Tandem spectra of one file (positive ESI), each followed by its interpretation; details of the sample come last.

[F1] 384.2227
57.0338;39 59.0495;566(C3H7O+) 73.0286;26 75.0443;26 77.0599;26 87.0443;34 89.0599;180(C4H9O2+) 90.0634;31 103.0392;54(C4H7O3+) 103.0756;27 117.0549;999(C5H9O3+) 117.0914;24 131.0706;73(C6H11O3+) 133.0862;149(C6H13O3+) 134.0897;49 135.0654;26 248.1512;21 260.0770;62
Interpretation: Ion formula probably C16H34NO9+. It comes off at 14.8 min.

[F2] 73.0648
53.0025;22 53.0389;33 55.0545;999(C4H7+ (loss of H2O)) 58.0416;35 73.0649;636(C4H9O+ (precursor))
Interpretation: C4H9O+; most likely C4H8O as [M+H]+. No structure assigned. Class: Organooxygen compounds. It comes off at 14.8 min.
Structure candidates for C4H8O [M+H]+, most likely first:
Butanone, CCC(C)=O, p=47%
2-methylpropanal, CC(C)C=O, p=11%
something else, p=42%

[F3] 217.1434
83.0492;74(C5H7O+) 83.0857;61(C6H11+) 111.0442;230(C6H7O2+) 129.0547;79(C6H9O3+ (loss of C5H12O)) 131.0857;57(C10H11+ (loss of CH10O4)) 143.0858;79 145.1014;78(C11H13+ (loss of H8O4)) 155.0705;999(C8H11O3+ (loss of C3H10O)) 157.1014;164 159.1171;54 161.0963;67 171.0807;62 171.1171;211 173.0811;209(C8H13O4+ (loss of C3H8)) 173.1327;91 175.0756;54 175.1120;111 189.0913;73 189.1277;127 199.0757;78 199.1120;111 199.1483;93
Interpretation: C11H21O4+; most likely C11H20O4 as [M+H]+. No structure assigned. It comes off at 14.9 min.

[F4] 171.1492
55.0545;17 57.0701;19(C4H9+) 72.0445;199(C3H6NO+ (loss of C6H13N)) 83.0857;64(C6H11+ (loss of C3H8N2O)) 89.0711;469(C3H9N2O+ (loss of C6H10)) 100.1123;184(C6H14N+ (loss of C3H5NO)) 109.1012;16 111.0808;26(C7H11O+ (loss of C2H8N2)) 115.0544;87 125.0964;33(C8H13O+ (loss of CH6N2)) 126.0915;102(C7H12NO+ (loss of C2H7N)) 128.0621;31 128.9867;17 129.0700;57 143.0024;21 143.0494;237 143.0858;223 153.0913;29 154.1228;48(C9H16NO+ (loss of NH3)) 156.0937;109 157.0181;230 171.1494;999(C9H19N2O+ (precursor))
Interpretation: C9H19N2O+; most likely C9H18N2O as [M+H]+. No structure assigned. It comes off at 14.8 min.
Structure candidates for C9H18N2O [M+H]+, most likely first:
3-Cyclohexyl-1,1-dimethylurea, CN(C)C(=O)NC1CCCCC1, p=13%
something else, p=87%

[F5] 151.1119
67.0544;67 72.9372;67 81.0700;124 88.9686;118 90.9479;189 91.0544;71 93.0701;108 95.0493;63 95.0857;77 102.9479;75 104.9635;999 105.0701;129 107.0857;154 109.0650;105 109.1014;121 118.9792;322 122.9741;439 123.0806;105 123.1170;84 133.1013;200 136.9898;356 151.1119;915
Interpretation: Ion formula probably C10H15O+. Much of the strong signal is not assigned to this ion. It comes off at 14.8 min.

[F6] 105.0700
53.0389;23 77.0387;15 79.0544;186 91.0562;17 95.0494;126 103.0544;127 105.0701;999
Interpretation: Ion formula C8H9+; adduct and structure open. It comes off at 14.7 min.

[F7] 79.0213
61.0109;213(C2H5S+ (loss of H2O)) 62.0187;53 62.9901;24 63.9979;620 79.0213;999(C2H7OS+ (precursor))
Interpretation: Dimethyl sulfoxide, C[S+](C)[O-]; C2H6OS, [M+H]+. No standard was run. It comes off at 14.8 min.
Structure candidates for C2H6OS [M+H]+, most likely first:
Dimethyl sulfoxide, C[S+](C)[O-], p=90%
something else, p=10%

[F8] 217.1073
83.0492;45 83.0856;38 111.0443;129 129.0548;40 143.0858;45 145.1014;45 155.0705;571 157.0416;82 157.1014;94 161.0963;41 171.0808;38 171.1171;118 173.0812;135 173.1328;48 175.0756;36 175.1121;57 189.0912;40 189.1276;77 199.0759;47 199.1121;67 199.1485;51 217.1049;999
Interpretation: Candidate ion formulas, none certain: C10H17O5+ 0.53. The first would be C10H16O5 as [M+H]+. Assuming C10H17O5+: fragment formulas: 173.0812 C8H13O4+, 155.0705 C8H11O3+, 129.0548 C6H9O3+, 111.0443 C6H7O2+, 83.0856 C6H11+, 83.0492 C5H7O+. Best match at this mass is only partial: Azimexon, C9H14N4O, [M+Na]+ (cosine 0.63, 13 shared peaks). It comes off at 14.8 min.

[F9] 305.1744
97.0649;175(C6H9O+) 148.0759;198 199.1120;192(C14H15O+) 213.1277;246(C15H17O+ (loss of C3H8O3)) 217.1226;249(C14H17O2+ (loss of C4H8O2)) 227.1075;186(C15H15O2+ (loss of C3H10O2)) 227.1432;230(C16H19O+ (loss of C2H6O3)) 231.1382;279(C15H19O2+ (loss of C3H6O2)) 241.1227;349(C16H17O2+ (loss of C2H8O2)) 241.1585;282(C17H21O+ (loss of CH2O2 + H2O)) 245.1169;212(C15H17O3+ (loss of C3H8O)) 245.1291;413 245.1537;405(C16H21O2+ (loss of C2H4O2)) 259.1158;336 259.1328;629(C16H19O3+ (loss of C2H6O)) 259.1694;451(C17H23O2+ (loss of CH2O2)) 269.1541;210(C18H21O2+ (loss of 2 H2O)) 273.1122;193 287.1265;327 287.1396;660 287.1643;560(C18H23O3+ (loss of H2O)) 305.1746;999(C18H25O4+ (precursor))
Interpretation: Ion formula C18H25O4+; adduct and structure open. It comes off at 14.7 min.

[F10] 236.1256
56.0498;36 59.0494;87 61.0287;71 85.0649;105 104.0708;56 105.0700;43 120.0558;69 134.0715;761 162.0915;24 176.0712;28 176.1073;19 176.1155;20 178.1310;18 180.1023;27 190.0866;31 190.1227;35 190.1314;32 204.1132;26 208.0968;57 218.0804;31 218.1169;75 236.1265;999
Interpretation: Ion formula C11H19NNaO3+; adduct and structure open. This ion alone may not settle the call. It comes off at 14.8 min.

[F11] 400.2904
57.0338;22 59.0494;238(C3H7O+) 87.0443;37 89.0599;634(C4H9O2+) 100.0759;41 103.0756;88(C5H11O2+) 117.0911;79(C6H13O2+) 133.0862;999(C6H13O3+) 147.1022;22 152.0708;52(C8H10NO2+) 191.1284;56(C9H19O4+) 326.1761;25 354.1710;42 382.1669;35
Interpretation: C18H42NO8+; most likely C18H38O8 as [M+NH4]+. No structure assigned. It comes off at 14.7 min.
Structure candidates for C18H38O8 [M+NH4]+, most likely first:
CC(CO)OCC(C)OCC(C)OCC(C)OCCOCCOCCO (in silico), p=6%
CCCCOCCOCCOCCOCCOCCOCCOCCO, p=4%
CC(O)COC(C)COC(C)COC(C)COCCOCCOCCO (in silico), p=3%
something else, p=87%

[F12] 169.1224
67.0544;253(C5H7+) 81.0700;481(C6H9+ (loss of C4H8O2)) 95.0857;434(C7H11+ (loss of C3H6O2)) 99.0442;211(C5H7O2+ (loss of C5H10)) 104.9635;701 108.0891;253 109.0650;999(C7H9O+ (loss of C3H8O)) 109.1014;882(C8H13+ (loss of C2H4O2)) 110.1047;866 111.0807;219(C7H11O+ (loss of C3H6O)) 118.9792;477 122.9740;326 123.0807;963(C8H11O+ (loss of C2H6O)) 123.1170;606(C9H15+ (loss of CH2O2)) 134.1047;717 136.9899;654 141.0700;458 151.0756;414 151.1120;328(C10H15O+ (loss of H2O)) 152.1153;769 154.0780;319 169.1225;907(C10H17O2+ (precursor))
Interpretation: C10H17O2+; most likely C10H16O2 as [M+H]+. No structure assigned. A better scan would help confirm this. It comes off at 14.9 min.
Structure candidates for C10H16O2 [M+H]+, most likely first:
Jasmine lactone, CCC=CCC1CCCC(=O)O1, p=4%
4,5-dimethyloct-4-ene-2,7-dione, CC(=O)CC(C)=C(C)CC(C)=O, p=3%
dec-7-ene-2,4-dione, CCC=CCCC(=O)CC(C)=O, p=3%
something else, p=90%

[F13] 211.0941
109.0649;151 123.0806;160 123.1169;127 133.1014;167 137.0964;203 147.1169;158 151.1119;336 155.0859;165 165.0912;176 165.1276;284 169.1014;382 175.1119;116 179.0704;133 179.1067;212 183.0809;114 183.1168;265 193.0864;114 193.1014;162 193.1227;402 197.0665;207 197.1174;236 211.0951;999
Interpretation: Ion formula probably C9H16NaO4+. It comes off at 14.8 min.

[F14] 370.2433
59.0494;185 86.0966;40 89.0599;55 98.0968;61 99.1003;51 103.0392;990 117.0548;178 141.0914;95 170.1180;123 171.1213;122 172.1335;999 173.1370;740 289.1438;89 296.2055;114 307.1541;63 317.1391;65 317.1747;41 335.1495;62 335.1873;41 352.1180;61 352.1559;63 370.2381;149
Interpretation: [M+H]+ of C19H32N2O5; a weak lead is Perindopril, CCCC(NC(C)C(=O)N1C(C(=O)O)CC2CCCCC21)C(=O)OCC or something close to it. The selected precursor is its M+1 isotope peak. It comes off at 14.7 min.

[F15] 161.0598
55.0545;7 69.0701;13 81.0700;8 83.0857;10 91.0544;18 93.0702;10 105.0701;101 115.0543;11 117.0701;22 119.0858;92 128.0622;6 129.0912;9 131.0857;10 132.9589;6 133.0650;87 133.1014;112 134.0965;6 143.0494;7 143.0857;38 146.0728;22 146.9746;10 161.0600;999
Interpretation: Ion formula C10H9O2+; adduct and structure open. It comes off at 14.7 min.

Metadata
Acquired on: Q Exactive HF
Study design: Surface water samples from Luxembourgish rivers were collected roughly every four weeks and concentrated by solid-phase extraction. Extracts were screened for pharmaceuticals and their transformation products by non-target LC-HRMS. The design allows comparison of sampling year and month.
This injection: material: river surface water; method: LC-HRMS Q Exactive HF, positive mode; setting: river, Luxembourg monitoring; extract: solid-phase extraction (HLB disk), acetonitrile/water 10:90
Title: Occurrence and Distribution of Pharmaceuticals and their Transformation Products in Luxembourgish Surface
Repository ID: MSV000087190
